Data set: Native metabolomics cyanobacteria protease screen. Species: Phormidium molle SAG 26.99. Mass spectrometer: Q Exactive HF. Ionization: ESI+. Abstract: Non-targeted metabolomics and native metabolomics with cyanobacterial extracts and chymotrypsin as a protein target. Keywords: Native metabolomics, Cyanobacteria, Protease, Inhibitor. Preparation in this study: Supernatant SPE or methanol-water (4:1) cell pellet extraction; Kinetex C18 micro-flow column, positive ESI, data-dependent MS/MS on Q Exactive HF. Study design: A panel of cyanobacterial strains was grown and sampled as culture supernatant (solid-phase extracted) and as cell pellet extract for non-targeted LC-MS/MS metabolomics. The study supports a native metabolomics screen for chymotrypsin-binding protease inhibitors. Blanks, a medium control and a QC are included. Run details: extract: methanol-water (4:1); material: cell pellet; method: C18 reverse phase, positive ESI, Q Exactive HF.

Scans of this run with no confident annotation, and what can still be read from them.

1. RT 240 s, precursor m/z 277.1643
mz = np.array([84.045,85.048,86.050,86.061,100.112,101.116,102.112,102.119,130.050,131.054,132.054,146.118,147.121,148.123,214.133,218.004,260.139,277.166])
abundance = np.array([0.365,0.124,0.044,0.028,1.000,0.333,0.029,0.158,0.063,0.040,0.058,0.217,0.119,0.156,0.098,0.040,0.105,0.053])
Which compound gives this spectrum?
Precursor loses NH3 to 260.139, C5H7NO3 to 148.123. By mass alone: 146.118 C7H16NO2+, 100.112 C6H14N+, 84.045 C4H6NO+. No confident formula. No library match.

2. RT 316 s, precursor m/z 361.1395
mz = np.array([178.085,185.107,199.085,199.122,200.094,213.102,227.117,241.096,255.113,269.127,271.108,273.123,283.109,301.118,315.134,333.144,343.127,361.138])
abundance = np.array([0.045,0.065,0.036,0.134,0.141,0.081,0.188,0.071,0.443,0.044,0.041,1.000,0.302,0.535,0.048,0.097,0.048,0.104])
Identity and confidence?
C18H21N2O6+; most likely C18H20N2O6 as [M+H]+. No structure assigned. Estimated probability 0.96.
Structure candidates for C18H20N2O6 [M+H]+, most likely first: 0.09 CC1=C(CCC(=O)O)C(=Cc2[nH]c(C=O)c(C)c2CCC(=O)O)NC1=O (in silico); 0.03 Cc1c(-c2[nH]c(C=O)c(CCC(=O)O)c2C)[nH]c(C=O)c1CCC(=O)O (in silico); 0.03 Cc1c(C=O)[nH]c(-c2[nH]c(C=O)c(C)c2CCC(=O)O)c1CCC(=O)O (in silico); 0.85 other
Annotated peaks: 200.094 = C12H12N2O+•; 255.113 = C15H15N2O2+; 271.108 = C15H15N2O3+ (loss of C3H6O3); 283.109 = C16H15N2O3+ (loss of C2H6O3); 301.118 = C16H17N2O4+ (loss of C2H4O2); 361.138 = C18H21N2O6+ precursor

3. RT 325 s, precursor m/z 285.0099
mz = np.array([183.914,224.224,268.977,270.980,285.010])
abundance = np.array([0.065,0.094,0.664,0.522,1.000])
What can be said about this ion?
Likely inorganic or metal-containing ion. Estimated probability 0.65.

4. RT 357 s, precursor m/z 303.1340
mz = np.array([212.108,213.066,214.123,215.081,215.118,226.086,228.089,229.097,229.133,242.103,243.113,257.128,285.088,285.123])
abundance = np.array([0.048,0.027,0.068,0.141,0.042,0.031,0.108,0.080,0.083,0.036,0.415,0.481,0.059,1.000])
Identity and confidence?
C16H19N2O4+; most likely C16H18N2O4 as [M+H]+. No structure assigned. Estimated probability 0.97.
Structure candidates for C16H18N2O4 [M+H]+, most likely first: 0.23 C=CC1=C(C)C(=CC2=C(C)C(CCC(=O)O)C(=O)N2)NC1=O; 0.23 C=CC1=C(C)C(=O)NC1=CC1=C(C)C(CCC(=O)O)C(=O)N1; 0.54 other
Annotated peaks: 212.108 = C14H14NO+ (loss of C2H5NO3); 214.123 = C14H16NO+ (loss of C2H3NO3); 215.081 = C12H11N2O2+ (loss of C4H8O2); 215.118 = C13H15N2O+ (loss of C3H4O3); 228.089 = C13H12N2O2+•; 229.097 = C13H13N2O2+ (loss of C3H6O2); 243.113 = C14H15N2O2+ (loss of C2H4O2); 257.128 = C15H17N2O2+ (loss of CH2O2)

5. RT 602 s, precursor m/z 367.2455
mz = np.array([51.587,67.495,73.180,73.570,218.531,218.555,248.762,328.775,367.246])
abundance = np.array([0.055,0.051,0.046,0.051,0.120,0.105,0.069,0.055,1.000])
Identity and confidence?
Tentative composition C19H36NaO5+. This ion alone may not settle the call.

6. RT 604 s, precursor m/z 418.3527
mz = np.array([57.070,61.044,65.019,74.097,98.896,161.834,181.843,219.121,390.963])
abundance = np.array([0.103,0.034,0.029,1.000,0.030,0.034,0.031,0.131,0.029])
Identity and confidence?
Tentative composition C23H48NO5+. Estimated probability 0.84.
Structure candidates, most likely first: 0.09 hexyl 2-(2-oxo-2-tridecoxyethoxy)acetate, CCCCCCCCCCCCCOC(=O)COCC(=O)OCCCCCC as [M+NH4]+; 0.06 tridecyl 2-[2-(4-methylpentoxy)-2-oxoethoxy]acetate, CCCCCCCCCCCCCOC(=O)COCC(=O)OCCCC(C)C as [M+NH4]+; 0.05 tridecyl 2-[2-(2-methylpentoxy)-2-oxoethoxy]acetate, CCCCCCCCCCCCCOC(=O)COCC(=O)OCC(C)CCC as [M+NH4]+; 0.04 2,2,3-triethoxy-3-[methyl(propyl)amino]tridecanoic acid, CCCCCCCCCCC(OCC)(N(C)CCC)C(OCC)(OCC)C(=O)O as [M+H]+; 0.03 propyl 2-(2-hexadecoxy-2-oxoethoxy)acetate, CCCCCCCCCCCCCCCCOC(=O)COCC(=O)OCCC as [M+NH4]+; 0.73 other
Annotated peaks: 57.070 = C4H9+; 74.097 = C4H12N+

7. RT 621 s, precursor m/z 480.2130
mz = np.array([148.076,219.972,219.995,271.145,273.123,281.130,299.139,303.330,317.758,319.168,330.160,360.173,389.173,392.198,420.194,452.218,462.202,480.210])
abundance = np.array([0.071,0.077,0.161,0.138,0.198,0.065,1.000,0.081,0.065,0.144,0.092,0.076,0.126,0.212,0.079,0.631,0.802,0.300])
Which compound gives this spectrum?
C26H30N3O6+; most likely C26H29N3O6 as [M+H]+. No structure assigned.

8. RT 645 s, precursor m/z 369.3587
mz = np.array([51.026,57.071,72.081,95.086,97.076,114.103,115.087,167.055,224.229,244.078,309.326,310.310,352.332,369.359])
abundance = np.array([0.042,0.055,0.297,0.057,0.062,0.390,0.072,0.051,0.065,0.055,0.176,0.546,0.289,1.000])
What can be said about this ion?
C21H45N4O+; most likely C21H44N4O as [M+H]+. No structure assigned. Class: Carboximidic acids and derivatives. Estimated probability 0.96.
Structure candidates for C21H44N4O [M+H]+, most likely first: 0.30 N-[4-(diaminomethylideneamino)butyl]hexadecanamide, CCCCCCCCCCCCCCCC(=O)NCCCCN=C(N)N; 0.04 N-[1-(diaminomethylideneamino)butyl]hexadecanamide, CCCCCCCCCCCCCCCC(=O)NC(CCC)N=C(N)N; 0.66 other
Annotated peaks: 57.071 = C4H9+; 72.081 = C4H10N+; 95.086 = C7H11+; 97.076 = C5H9N2+; 114.103 = C5H12N3+; 115.087 = C5H11N2O+; 310.310 = C20H40NO+ (loss of CH5N3); 352.332 = C21H42N3O+ (loss of NH3); 369.359 = C21H45N4O+ precursor

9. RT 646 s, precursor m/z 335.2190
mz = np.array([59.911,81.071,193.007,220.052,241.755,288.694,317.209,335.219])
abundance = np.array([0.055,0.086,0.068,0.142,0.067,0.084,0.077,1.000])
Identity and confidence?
Ion formula C18H32NaO4+; adduct and structure open. This ion alone may not settle the call.

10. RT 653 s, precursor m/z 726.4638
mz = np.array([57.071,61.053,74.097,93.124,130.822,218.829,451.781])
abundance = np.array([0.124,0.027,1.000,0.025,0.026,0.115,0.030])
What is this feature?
By mass alone: 74.097 C4H12N+. Formula candidates: C35H68NO14+, score 0.55. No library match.

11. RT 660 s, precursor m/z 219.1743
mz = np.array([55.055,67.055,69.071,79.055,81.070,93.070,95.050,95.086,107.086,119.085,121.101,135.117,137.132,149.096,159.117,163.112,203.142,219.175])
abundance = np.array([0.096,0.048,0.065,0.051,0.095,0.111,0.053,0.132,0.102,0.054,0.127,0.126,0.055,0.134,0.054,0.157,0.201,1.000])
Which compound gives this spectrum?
Ion formula C15H23O+; adduct and structure open. Estimated probability 1.00.
Annotated peaks: 55.055 = C4H7+; 67.055 = C5H7+; 69.071 = C5H9+; 79.055 = C6H7+; 81.070 = C6H9+; 93.070 = C7H9+; 95.050 = C6H7O+; 95.086 = C7H11+; 107.086 = C8H11+; 119.085 = C9H11+; 121.101 = C9H13+ (loss of C6H10O); 135.117 = C10H15+ (loss of C5H8O); 137.132 = C10H17+ (loss of C5H6O); 149.096 = C10H13O+ (loss of C5H10); 159.117 = C12H15+ (loss of C3H8O); 163.112 = C11H15O+ (loss of C4H8); 219.175 = C15H23O+ precursor

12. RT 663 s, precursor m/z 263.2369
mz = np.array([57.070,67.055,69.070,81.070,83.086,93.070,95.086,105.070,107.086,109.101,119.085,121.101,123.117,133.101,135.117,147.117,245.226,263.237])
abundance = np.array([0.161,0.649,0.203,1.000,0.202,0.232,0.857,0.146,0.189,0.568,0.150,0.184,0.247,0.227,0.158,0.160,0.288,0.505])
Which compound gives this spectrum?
Ion formula C18H31O+; adduct and structure open. Class: Fatty Acyls. Estimated probability 1.00.
Annotated peaks: 57.070 = C4H9+; 67.055 = C5H7+; 69.070 = C5H9+; 81.070 = C6H9+; 83.086 = C6H11+; 93.070 = C7H9+; 95.086 = C7H11+; 105.070 = C8H9+; 107.086 = C8H11+; 109.101 = C8H13+; 119.085 = C9H11+; 121.101 = C9H13+; 123.117 = C9H15+; 133.101 = C10H13+; 135.117 = C10H15+; 147.117 = C11H15+; 245.226 = C18H29+ (loss of H2O); 263.237 = C18H31O+ precursor

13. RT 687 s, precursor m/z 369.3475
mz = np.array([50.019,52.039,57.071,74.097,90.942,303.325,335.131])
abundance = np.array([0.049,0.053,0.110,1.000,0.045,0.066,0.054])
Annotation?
Tentative composition C22H45N2O2+. Estimated probability 0.85.
Annotated peaks: 57.071 = C4H9+; 74.097 = C4H12N+

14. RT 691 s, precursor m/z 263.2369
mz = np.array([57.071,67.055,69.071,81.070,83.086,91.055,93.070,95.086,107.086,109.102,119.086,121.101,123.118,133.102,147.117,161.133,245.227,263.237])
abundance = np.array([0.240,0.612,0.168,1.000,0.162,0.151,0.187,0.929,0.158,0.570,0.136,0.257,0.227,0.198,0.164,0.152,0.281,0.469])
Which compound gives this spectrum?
Ion formula C18H31O+; adduct and structure open. Class: Fatty Acyls. Estimated probability 1.00.
Annotated peaks: 57.071 = C4H9+; 67.055 = C5H7+; 69.071 = C5H9+; 81.070 = C6H9+; 83.086 = C6H11+; 91.055 = C7H7+; 93.070 = C7H9+; 95.086 = C7H11+; 107.086 = C8H11+; 109.102 = C8H13+; 119.086 = C9H11+; 121.101 = C9H13+; 123.118 = C9H15+; 133.102 = C10H13+; 147.117 = C11H15+; 161.133 = C12H17+; 245.227 = C18H29+ (loss of H2O); 263.237 = C18H31O+ precursor

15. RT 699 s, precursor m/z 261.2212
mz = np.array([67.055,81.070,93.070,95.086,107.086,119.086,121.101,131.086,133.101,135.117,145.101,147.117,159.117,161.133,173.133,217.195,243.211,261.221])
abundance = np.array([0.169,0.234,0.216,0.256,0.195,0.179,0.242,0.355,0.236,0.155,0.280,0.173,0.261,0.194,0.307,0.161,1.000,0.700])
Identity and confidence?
Tentatively the lipid FA 18:3 (C18H30O2, [M+H-H2O]+). Estimated probability 0.53.
Annotated peaks: 67.055 = C5H7+; 81.070 = C6H9+; 93.070 = C7H9+; 95.086 = C7H11+; 107.086 = C8H11+; 119.086 = C9H11+; 121.101 = C9H13+; 131.086 = C10H11+; 133.101 = C10H13+; 135.117 = C10H15+; 145.101 = C11H13+; 147.117 = C11H15+; 159.117 = C12H15+; 161.133 = C12H17+; 173.133 = C13H17+ (loss of C5H12O); 217.195 = C16H25+ (loss of C2H4O); 243.211 = C18H27+ (loss of H2O); 261.221 = C18H29O+ precursor

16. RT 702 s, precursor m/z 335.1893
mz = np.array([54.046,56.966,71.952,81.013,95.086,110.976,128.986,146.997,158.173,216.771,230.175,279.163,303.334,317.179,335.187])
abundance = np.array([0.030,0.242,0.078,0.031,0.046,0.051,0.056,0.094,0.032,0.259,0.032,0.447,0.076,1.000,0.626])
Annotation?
Precursor loses H2O to 317.179. Formula candidates: C19H28ClN2O+, score 0.09. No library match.

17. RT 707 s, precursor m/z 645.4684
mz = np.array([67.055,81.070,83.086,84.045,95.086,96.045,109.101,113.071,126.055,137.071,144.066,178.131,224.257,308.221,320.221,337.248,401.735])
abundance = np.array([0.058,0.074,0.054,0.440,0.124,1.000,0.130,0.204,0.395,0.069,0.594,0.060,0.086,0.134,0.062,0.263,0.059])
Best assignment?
By mass alone: 144.066 C6H10NO3+, 137.071 C7H9N2O+, 126.055 C6H8NO2+, 113.071 C5H9N2O+, 109.101 C8H13+, 96.045 C5H6NO+, 95.086 C7H11+, 84.045 C4H6NO+, 83.086 C6H11+, 81.070 C6H9+, 67.055 C5H7+. No confident formula. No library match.

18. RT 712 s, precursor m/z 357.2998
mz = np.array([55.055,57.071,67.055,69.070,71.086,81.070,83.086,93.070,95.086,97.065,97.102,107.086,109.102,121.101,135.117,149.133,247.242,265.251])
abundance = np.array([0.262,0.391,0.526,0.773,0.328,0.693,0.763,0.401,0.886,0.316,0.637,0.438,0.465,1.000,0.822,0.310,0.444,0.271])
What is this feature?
Tentatively the lipid MG 18:1 (C21H40O4, [M+H]+). Estimated probability 0.51.
Annotated peaks: 55.055 = C4H7+; 57.071 = C4H9+; 67.055 = C5H7+; 69.070 = C5H9+; 71.086 = C5H11+; 81.070 = C6H9+; 83.086 = C6H11+; 93.070 = C7H9+; 95.086 = C7H11+; 97.065 = C6H9O+; 97.102 = C7H13+; 107.086 = C8H11+; 109.102 = C8H13+; 121.101 = C9H13+; 135.117 = C10H15+; 149.133 = C11H17+; 247.242 = C18H31+

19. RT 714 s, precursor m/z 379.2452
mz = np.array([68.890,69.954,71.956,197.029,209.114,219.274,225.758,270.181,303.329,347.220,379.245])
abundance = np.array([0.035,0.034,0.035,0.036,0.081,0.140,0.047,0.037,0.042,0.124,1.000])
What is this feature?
Tentative composition C20H36NaO5+. This ion alone may not settle the call.

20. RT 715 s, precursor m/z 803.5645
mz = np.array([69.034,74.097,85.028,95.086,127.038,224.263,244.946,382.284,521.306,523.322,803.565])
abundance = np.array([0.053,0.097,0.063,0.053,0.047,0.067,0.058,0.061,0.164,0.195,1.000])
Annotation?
By mass alone: 95.086 C7H11+, 85.028 C4H5O2+, 74.097 C4H12N+, 69.034 C4H5O+. No confident formula. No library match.

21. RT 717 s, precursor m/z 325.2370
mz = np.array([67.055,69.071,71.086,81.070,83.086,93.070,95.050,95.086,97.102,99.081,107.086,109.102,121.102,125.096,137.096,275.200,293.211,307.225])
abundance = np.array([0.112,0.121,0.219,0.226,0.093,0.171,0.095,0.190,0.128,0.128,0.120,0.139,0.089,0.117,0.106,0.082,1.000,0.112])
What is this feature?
Ion formula C19H33O4+; adduct and structure open. Estimated probability 1.00.
Annotated peaks: 67.055 = C5H7+; 69.071 = C5H9+; 71.086 = C5H11+; 81.070 = C6H9+; 83.086 = C6H11+; 93.070 = C7H9+; 95.050 = C6H7O+; 95.086 = C7H11+; 97.102 = C7H13+; 99.081 = C6H11O+; 107.086 = C8H11+; 109.102 = C8H13+; 121.102 = C9H13+; 125.096 = C8H13O+; 137.096 = C9H13O+

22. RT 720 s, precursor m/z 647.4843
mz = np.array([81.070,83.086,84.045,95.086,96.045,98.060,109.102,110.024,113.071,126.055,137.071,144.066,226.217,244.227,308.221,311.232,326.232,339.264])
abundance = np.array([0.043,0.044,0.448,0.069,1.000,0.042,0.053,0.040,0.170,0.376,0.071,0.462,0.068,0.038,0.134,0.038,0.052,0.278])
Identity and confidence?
By mass alone: 144.066 C6H10NO3+, 137.071 C7H9N2O+, 126.055 C6H8NO2+, 113.071 C5H9N2O+, 109.102 C8H13+, 96.045 C5H6NO+, 95.086 C7H11+, 84.045 C4H6NO+. No confident formula. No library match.

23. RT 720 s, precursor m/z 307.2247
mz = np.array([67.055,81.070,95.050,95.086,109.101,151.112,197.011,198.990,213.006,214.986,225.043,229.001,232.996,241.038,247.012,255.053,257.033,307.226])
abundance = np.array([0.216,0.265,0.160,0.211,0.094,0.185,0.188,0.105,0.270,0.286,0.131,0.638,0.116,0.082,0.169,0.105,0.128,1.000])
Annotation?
Ion formula C17H32NaO3+; adduct and structure open. This ion alone may not settle the call. Much of the strong signal is not assigned to this ion.

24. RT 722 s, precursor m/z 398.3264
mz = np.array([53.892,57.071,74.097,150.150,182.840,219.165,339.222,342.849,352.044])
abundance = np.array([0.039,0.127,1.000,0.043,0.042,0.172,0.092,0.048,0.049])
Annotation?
By mass alone: 74.097 C4H12N+. Formula candidates: C23H44NO4+, score 0.37. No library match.

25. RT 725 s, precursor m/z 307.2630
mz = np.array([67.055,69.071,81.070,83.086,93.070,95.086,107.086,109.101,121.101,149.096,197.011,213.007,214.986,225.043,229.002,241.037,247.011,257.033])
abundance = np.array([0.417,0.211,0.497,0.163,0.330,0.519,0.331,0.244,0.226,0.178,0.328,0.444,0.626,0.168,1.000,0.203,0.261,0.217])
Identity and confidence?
Ion formula C20H35O2+; adduct and structure open. Estimated probability 0.99.
Annotated peaks: 67.055 = C5H7+; 69.071 = C5H9+; 81.070 = C6H9+; 83.086 = C6H11+; 93.070 = C7H9+; 95.086 = C7H11+; 107.086 = C8H11+; 109.101 = C8H13+; 121.101 = C9H13+; 149.096 = C10H13O+
